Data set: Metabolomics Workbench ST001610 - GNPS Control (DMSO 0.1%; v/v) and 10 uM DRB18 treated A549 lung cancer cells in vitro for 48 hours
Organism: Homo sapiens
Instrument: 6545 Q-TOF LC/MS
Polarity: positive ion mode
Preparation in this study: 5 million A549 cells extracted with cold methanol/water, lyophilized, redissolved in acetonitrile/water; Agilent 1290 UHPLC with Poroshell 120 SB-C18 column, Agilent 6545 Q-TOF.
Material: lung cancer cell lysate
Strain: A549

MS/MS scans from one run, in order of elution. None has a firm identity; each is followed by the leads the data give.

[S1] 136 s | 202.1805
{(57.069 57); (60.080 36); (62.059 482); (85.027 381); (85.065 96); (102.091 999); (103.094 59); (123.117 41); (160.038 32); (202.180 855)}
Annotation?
Tentatively 4-Hydroxy-1-(2-hydroxyethyl)-2,2,6,6-tetramethylpiperidine, CC1(C)CC(O)CC(C)(C)N1CCO or a related isomer (C11H23NO2, [M+H]+). Confidence 0.62.
Structure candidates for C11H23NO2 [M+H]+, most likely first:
  4-Hydroxy-1-(2-hydroxyethyl)-2,2,6,6-tetramethylpiperidine, CC1(C)CC(O)CC(C)(C)N1CCO, p=42%
  1-(2-hydroxyethyl)-2,2,5,5-tetramethylpiperidin-4-ol, CC1(C)CN(CCO)C(C)(C)CC1O, p=9%
  1-hydroxy-2,2,6-trimethyl-6-propylpiperidin-4-ol, CCCC1(C)CC(O)CC(C)(C)N1O, p=4%
  1-(2-hydroxyethyl)-2,2,5,6-tetramethylpiperidin-4-ol, CC1C(O)CC(C)(C)N(CCO)C1C, p=3%
  1-(2-hydroxyethyl)-2,2,6,6-tetramethylpiperidin-3-ol, CC1(C)CCC(O)C(C)(C)N1CCO, p=3%
  not listed, p=39%
Peak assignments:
  57.069 = C4H9+
  62.059 = C2H8NO+
  85.027 = C4H5O2+
  85.065 = C5H9O+
  102.091 = C5H12NO+
  123.117 = C9H15+ loss of C2H9NO2
  202.180 = C11H24NO2+ (precursor)

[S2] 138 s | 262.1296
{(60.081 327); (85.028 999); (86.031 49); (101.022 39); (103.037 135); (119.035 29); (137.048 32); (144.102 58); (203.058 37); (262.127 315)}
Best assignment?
Ion formula probably C11H20NO6+. The call may need more than this one scan. Confidence 0.55.
Peak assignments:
  60.081 = C3H10N+
  85.028 = C4H5O2+
  144.102 = C7H14NO2+
  262.127 = C11H20NO6+ (precursor)

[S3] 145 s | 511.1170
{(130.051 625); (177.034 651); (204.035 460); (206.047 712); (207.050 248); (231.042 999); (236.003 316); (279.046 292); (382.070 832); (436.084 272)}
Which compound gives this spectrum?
Neutral losses: C2H5NO2 to 436.084. By mass alone: 130.051 C5H8NO3+. Candidate ion formulas, none certain: C23H22F3N2O6S+, score 0.34. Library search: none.

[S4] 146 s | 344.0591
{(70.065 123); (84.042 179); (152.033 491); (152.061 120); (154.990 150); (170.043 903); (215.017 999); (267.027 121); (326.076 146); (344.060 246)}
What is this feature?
Neutral losses: C5H7NO3 to 215.017. By mass alone: 70.065 C4H8N+. No confident formula. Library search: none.

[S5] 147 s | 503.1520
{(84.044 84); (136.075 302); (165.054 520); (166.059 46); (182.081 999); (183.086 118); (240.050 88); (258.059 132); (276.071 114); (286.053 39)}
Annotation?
Ion formula probably C20H27N2O13+. Confidence 0.58.
Structure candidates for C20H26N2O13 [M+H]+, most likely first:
  O=C(O)CCC(NC(=O)C(O)C(O)C(O)C(O)C(=O)O)C(=O)NC(Cc1ccc(O)cc1)C(=O)O (in silico), p=13%
  not listed, p=87%
Peak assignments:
  84.044 = C4H6NO+
  136.075 = C8H10NO+
  165.054 = C9H9O3+
  182.081 = C9H12NO3+
  240.050 = C10H10NO6+
  258.059 = C10H12NO7+
  276.071 = C10H14NO8+

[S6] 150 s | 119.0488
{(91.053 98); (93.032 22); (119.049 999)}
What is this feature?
The ion is C8H7O+. This scan alone may not settle the call.

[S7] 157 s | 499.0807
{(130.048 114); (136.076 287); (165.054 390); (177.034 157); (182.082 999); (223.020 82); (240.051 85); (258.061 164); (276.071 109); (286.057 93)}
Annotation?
By mass alone: 136.076 C8H10NO+. Possible markers: 136.076 (tyrosine immonium). No confident formula. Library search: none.

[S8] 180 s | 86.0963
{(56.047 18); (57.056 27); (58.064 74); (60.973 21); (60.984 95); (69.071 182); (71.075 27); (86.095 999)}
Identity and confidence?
C5H12N+; most likely C5H11N as [M+H]+. No structure assigned. This scan alone may not settle the call. Confidence 0.76.
Structure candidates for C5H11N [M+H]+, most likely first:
  pentan-2-imine, CCCC(C)=N, p=18%
  not listed, p=82%
Peak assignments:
  58.064 = C3H8N+ loss of C2H4
  69.071 = C5H9+ loss of NH3
  86.095 = C5H12N+ (precursor)
